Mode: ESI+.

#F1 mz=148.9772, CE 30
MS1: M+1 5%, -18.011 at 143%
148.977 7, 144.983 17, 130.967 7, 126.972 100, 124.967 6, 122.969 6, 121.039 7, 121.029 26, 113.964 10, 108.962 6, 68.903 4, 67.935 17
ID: Likely inorganic or metal-containing ion. Retention 4 s.

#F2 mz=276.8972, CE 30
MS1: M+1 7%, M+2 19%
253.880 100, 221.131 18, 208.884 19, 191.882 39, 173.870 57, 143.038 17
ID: Likely inorganic or metal-containing ion. Retention 5 s.

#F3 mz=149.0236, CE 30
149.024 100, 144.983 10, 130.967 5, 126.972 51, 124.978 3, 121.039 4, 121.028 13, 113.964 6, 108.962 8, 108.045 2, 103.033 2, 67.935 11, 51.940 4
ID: Composition C8H5O3+; not identified further. Possibly formed in the source. The spectrum may be mixed. Retention 5 s.

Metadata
Mass spectrometer: Thermo Orbitrap Exploris 120
Sample: strain: isolate A40; method: positive ion mode; treatment: psychrophilic isolate inoculated, 6.5 C for 10 days; group: psychrophile; material: sterilized milk culture; chromatography: Reversed phase; ACQUITY UPLC HSS T3 (150 x 2.1mm,1.8um)
Title: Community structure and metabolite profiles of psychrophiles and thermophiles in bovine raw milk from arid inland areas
